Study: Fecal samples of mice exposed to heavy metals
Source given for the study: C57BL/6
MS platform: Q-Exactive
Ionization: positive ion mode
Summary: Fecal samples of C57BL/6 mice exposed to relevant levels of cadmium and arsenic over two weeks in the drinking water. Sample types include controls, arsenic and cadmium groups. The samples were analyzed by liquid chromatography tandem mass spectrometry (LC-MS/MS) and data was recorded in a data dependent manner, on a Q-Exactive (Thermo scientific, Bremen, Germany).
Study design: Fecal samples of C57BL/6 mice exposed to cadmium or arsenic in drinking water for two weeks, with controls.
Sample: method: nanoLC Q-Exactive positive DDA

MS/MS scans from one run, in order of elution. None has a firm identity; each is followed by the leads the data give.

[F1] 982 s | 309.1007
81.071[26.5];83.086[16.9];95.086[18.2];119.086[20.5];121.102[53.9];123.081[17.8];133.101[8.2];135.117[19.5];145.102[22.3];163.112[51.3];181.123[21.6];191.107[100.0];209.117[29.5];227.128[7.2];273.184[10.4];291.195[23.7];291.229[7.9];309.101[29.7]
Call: Low-mass fragments fit 145.102 C11H13+, 135.117 C10H15+, 133.101 C10H13+, 121.102 C9H13+, 119.086 C9H11+, 95.086 C7H11+, 83.086 C6H11+, 81.071 C6H9+. Formula candidates: C12H21O7S+ 0.22.

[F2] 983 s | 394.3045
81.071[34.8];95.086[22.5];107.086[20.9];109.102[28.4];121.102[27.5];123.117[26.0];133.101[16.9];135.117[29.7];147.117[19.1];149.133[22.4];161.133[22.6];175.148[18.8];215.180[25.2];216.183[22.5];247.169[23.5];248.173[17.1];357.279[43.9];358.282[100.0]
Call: The ion is C24H41O4+. The selected precursor is its M+1 isotope peak.

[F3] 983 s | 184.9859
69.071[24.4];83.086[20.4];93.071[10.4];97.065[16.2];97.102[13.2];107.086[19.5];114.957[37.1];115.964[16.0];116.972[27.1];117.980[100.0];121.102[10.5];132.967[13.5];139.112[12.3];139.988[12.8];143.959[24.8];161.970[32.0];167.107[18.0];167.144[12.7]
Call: No confident match or formula.

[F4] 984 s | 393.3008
81.071[20.1] "C6H9+";95.086[22.0] "C7H11+";107.086[15.8] "C8H11+";109.102[15.0] "C8H13+";121.102[15.5] "C9H13+";135.117[24.3] "C10H15+";147.117[18.2] "C11H15+";149.133[18.4] "C11H17+";161.133[21.5] "C12H17+";163.149[13.8] "C12H19+";175.148[18.6] "C13H19+";195.138[15.2] "C12H19O2+";215.180[27.9] "C16H23+";221.154[17.2] "C14H21O2+";247.169[21.3] "C16H23O2+";275.201[14.6] "C18H27O2+";321.258[14.6] "C24H33+ (loss of H8O4)";357.279[100.0] "C24H37O2+ (loss of 2 H2O)"
Call: Likely Deoxycholic acid, CC(CCC(=O)O)C1CCC2C3CCC4CC(O)CCC4(C)C3CC(O)C12C or a close isomer (C24H40O4, [M+H]+).
Ranked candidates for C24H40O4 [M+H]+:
  Deoxycholic acid, CC(CCC(=O)O)C1CCC2C3CCC4CC(O)CCC4(C)C3CC(O)C12C (0.38)
  Hyodeoxycholic acid, CC(CCC(=O)O)C1CCC2C3CC(O)C4CC(O)CCC4(C)C3CCC12C (0.11)
  ChenoDeoxyCholic acid, CC(CCC(=O)O)C1CCC2C3C(O)CC4CC(O)CCC4(C)C3CCC12C (0.11)
  CC(CCC(=O)O)C1CCC2C3CCC4CC(O)CCC4(C)C3C(O)CC12C (0.04)
  other (0.36)

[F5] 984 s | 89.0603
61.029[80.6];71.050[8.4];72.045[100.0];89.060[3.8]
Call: C4H9O2+; most likely C4H8O2 as [M+H]+. No structure assigned. Some main peaks are unassigned, so the spectrum may be mixed.

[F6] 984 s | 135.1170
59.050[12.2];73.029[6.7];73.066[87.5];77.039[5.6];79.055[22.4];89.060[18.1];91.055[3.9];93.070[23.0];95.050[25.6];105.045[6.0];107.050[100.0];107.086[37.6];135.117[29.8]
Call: The ion is C10H15+. Some main peaks are unassigned, so the spectrum may be mixed.

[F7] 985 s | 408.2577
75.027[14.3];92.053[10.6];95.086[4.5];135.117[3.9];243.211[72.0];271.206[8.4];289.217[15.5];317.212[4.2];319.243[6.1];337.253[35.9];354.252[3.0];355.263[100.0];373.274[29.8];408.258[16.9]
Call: Best ion formula, uncertain: C23H38NO3S+.

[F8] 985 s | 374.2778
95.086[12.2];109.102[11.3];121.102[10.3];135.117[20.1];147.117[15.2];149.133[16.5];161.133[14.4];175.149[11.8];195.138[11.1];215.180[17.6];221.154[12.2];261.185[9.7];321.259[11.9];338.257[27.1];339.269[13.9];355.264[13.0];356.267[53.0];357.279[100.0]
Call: Neutral losses: H2O to 356.267, 2 H2O to 338.257. Low-mass fragments fit 161.133 C12H17+, 149.133 C11H17+, 147.117 C11H15+, 135.117 C10H15+, 121.102 C9H13+, 109.102 C8H13+, 95.086 C7H11+.

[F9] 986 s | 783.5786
195.138[3.9];215.180[4.9] "C16H23+";221.154[3.6];243.212[3.3];247.170[3.7];321.258[5.6] "C24H33+";337.253[13.5] "C24H33O+";339.268[11.1] "C24H35O+";355.263[35.9] "C24H35O2+";356.267[5.7];357.279[100.0] "C24H37O2+";358.282[3.4];373.274[11.2] "C24H37O3+"
Call: Tentatively CC(CCC(=O)O)C1CCC2C3C(O)CC4CC(OC(=O)CCC(C)C5CCC6C7C(O)CC8CC(O)CCC8(C)C7CC(O)C56C)CCC4(C)C3CCC12C or a related isomer (C48H78O8, [M+H]+).
Ranked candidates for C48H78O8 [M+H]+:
  CC(CCC(=O)O)C1CCC2C3C(O)CC4CC(OC(=O)CCC(C)C5CCC6C7C(O)CC8CC(O)CCC8(C)C7CC(O)C56C)CCC4(C)C3CCC12C (0.38)
  CC(CCC(=O)OC1CCC2(C)C(C1)CC(O)C1C2CC(O)C2(C)C(C(C)CCC(=O)O)CCC12)C1CCC2C3CCC4CC(O)CCC4(C)C3CC(O)C12C (0.10)
  CC(CCC(=O)OC1CCC2(C)C(C1)CC(O)C1C2CC(O)C2(C)C(C(C)CCC(=O)O)CCC12)C1CCC2C3C(O)CC4CC(O)CCC4(C)C3CCC12C (0.07)
  other (0.45)

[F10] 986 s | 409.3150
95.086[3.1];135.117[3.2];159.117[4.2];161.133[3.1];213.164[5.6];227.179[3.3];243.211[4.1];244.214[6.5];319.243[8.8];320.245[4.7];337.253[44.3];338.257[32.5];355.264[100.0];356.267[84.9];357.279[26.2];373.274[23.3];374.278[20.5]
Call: Likely 7alpha-hydroxy-3-oxo-5beta-cholan-24-oate, CC(CCC(=O)O)C1CCC2C3C(O)CC4CC(=O)CCC4(C)C3CCC12C or a close isomer (C24H38O4, [M+NH4]+). The selected precursor is its M+1 isotope peak.

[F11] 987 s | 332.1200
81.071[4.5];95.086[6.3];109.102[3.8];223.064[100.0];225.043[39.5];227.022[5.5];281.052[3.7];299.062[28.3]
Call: Reads as siloxane background ion.

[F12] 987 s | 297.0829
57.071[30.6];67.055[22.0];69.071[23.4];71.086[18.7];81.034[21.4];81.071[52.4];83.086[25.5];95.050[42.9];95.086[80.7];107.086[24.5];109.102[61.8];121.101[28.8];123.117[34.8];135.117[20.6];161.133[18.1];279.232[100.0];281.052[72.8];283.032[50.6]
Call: Low-mass fragments fit 95.086 C7H11+, 95.050 C6H7O+, 83.086 C6H11+, 81.071 C6H9+, 81.034 C5H5O+, 71.086 C5H11+, 69.071 C5H9+, 67.055 C5H7+, 57.071 C4H9+.

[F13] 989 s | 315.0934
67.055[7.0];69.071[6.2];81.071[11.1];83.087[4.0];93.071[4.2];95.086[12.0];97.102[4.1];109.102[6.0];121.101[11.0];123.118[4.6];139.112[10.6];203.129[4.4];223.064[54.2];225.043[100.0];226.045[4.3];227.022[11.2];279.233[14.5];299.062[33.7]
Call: Reads as siloxane background ion.

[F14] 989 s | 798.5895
319.242[3.5];337.253[29.9] "C24H33O+";355.264[100.0] "C24H35O2+";356.267[3.2];373.275[43.0] "C24H37O3+";408.312[8.1] "C24H42NO4+"
Call: Likely 7alpha-hydroxy-3-oxo-5beta-cholan-24-oate, CC(CCC(=O)O)C1CCC2C3C(O)CC4CC(=O)CCC4(C)C3CCC12C or a close isomer (C24H38O4, [2M+NH4]+). Likely class: Steroids and steroid derivatives. This ion alone may not settle the call.

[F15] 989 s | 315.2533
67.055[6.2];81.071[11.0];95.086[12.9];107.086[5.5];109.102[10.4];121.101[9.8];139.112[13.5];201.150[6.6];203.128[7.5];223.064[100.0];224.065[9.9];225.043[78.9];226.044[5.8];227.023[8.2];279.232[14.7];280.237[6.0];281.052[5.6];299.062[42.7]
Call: The ion is C18H35O4+. Some main peaks are unassigned, so the spectrum may be mixed.

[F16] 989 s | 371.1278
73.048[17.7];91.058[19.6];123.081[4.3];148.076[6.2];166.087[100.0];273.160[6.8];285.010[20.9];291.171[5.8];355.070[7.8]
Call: Formula candidates: C16H23N2O6S+ 0.23.

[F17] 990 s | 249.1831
59.050[8.2] "C3H7O+";67.055[27.7] "C5H7+";79.055[8.0] "C6H7+";81.070[32.3] "C6H9+";93.071[32.6] "C7H9+";95.086[43.7] "C7H11+";107.086[21.6] "C8H11+";109.102[24.1] "C8H13+";121.102[43.2] "C9H13+";123.081[16.6] "C8H11O+";123.117[15.8] "C9H15+";135.117[57.5] "C10H15+";137.060[24.1];149.133[25.9] "C11H17+";161.096[25.0];189.164[16.3] "C14H21+ (loss of H5NaO2)";231.211[15.1];249.183[100.0] "precursor"
Call: C14H26NaO2+; most likely C14H26O2 as [M+Na]+. No structure assigned. This ion alone may not settle the call.

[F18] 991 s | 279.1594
57.071[17.5] "C4H9+";67.055[5.4] "C5H7+";81.071[9.5] "C6H9+";95.050[5.4] "C6H7O+";95.086[9.9] "C7H11+";109.102[5.6] "C8H13+";121.102[5.6] "C9H13+";123.117[5.5] "C9H15+";149.024[100.0] "C8H5O3+";261.038[4.9];279.158[5.3] "precursor"
Call: C16H23O4+; most likely C16H22O4 as [M+H]+. No structure assigned.
Ranked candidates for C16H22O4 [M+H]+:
  Dibutyl phthalate, CCCCOC(=O)c1ccccc1C(=O)OCCCC (0.30)
  Diisobutyl phthalate, CC(C)COC(=O)c1ccccc1C(=O)OCC(C)C (0.06)
  other (0.64)

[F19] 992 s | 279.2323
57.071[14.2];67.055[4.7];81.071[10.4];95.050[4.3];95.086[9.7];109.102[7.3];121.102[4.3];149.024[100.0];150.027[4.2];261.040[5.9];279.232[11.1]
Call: The ion is C18H31O2+. Some main peaks are unassigned, so the spectrum may be mixed.

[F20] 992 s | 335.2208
95.086[3.6] "C7H11+";98.985[15.9];109.102[4.0] "C8H13+";121.029[3.6] "C7H5O2+";123.081[3.6] "C8H11O+";137.097[3.0] "C9H13O+";149.023[3.1];151.076[15.3] "C9H11O2+";173.022[4.2];191.106[10.8];219.137[3.4] "C12H20NaO2+";224.065[4.3];225.063[10.5];226.062[14.5];299.201[4.1];302.058[3.4];317.212[5.4];335.220[100.0] "precursor"
Call: C18H32NaO4+; most likely C18H32O4 as [M+Na]+. No structure assigned. This ion alone may not settle the call.

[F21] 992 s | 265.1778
57.071[8.5] "C4H9+";81.071[16.1] "C6H9+";95.086[10.3] "C7H11+";107.050[10.6] "C7H7O+";107.086[9.2] "C8H11+";109.102[17.0] "C8H13+";119.086[19.2] "C9H11+";121.102[19.8] "C9H13+";123.081[7.9] "C8H11O+";161.060[23.0];165.092[8.6];175.076[9.3];175.113[8.7];223.977[16.4];225.043[8.1];226.044[7.9];241.988[21.7];265.177[100.0] "precursor"
Call: C14H26NaO3+; most likely C14H26O3 as [M+Na]+. No structure assigned. This ion alone may not settle the call.

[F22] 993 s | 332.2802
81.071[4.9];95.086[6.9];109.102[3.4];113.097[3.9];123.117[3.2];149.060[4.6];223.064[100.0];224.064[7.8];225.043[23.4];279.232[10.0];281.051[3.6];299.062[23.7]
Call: Reads as siloxane background ion.

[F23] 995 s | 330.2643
81.070[23.5] "C6H9+";83.086[8.1] "C6H11+";93.071[20.8] "C7H9+";95.086[25.6] "C7H11+";98.985[13.2];107.086[7.5] "C8H11+";109.102[14.6] "C8H13+";121.102[25.0] "C9H13+";125.096[14.5] "C8H13O+";135.117[7.4] "C10H15+";137.097[7.4] "C9H13O+";147.117[13.8] "C11H15+";149.133[22.8] "C11H17+";159.117[16.1] "C12H15+";195.139[26.1];259.205[14.2] "C18H27O+ (loss of H9NO3)";277.217[100.0] "C18H29O2+ (loss of 2 H2O + NH3)";295.228[79.8] "C18H31O3+ (loss of H2O + NH3)"
Call: Tentatively CCCCCC1OC1CC1OC1CCCCCCCC(=O)O or a related isomer (C18H32O4, [M+NH4]+).
Ranked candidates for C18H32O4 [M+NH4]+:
  CCCCCC1OC1CC1OC1CCCCCCCC(=O)O (0.41)
  other (0.59)

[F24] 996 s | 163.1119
55.055[18.0] "C4H7+";57.071[33.1] "C4H9+";73.066[2.8] "C4H9O+ (loss of C7H6)";81.071[3.0] "C6H9+ (loss of C5H6O)";83.086[5.4] "C6H11+ (loss of C5H4O)";89.060[55.8];91.055[4.0] "C7H7+ (loss of C4H8O)";93.070[3.7] "C7H9+ (loss of C4H6O)";95.017[2.8];95.086[2.5] "C7H11+ (loss of C4H4O)";101.097[15.2];105.034[10.7] "C7H5O+ (loss of C4H10)";107.071[11.0];107.086[5.9] "C8H11+ (loss of C3H4O)";117.070[3.9] "C9H9+ (loss of C2H6O)";121.065[18.5] "C8H9O+ (loss of C3H6)";147.081[21.6] "C10H11O+ (loss of CH4)";163.112[100.0] "precursor"
Call: The ion is C11H15O+.

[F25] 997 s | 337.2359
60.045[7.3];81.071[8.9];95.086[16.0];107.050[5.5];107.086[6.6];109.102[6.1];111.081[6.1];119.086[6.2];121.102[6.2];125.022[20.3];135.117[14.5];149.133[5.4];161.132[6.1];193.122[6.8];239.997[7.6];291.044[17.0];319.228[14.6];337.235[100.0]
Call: Neutral losses: H2O to 319.228. Low-mass fragments fit 161.132 C12H17+, 135.117 C10H15+, 121.102 C9H13+, 119.086 C9H11+, 111.081 C7H11O+, 109.102 C8H13+, 107.086 C8H11+, 107.050 C7H7O+, 95.086 C7H11+, 81.071 C6H9+, 60.045 C2H6NO+.
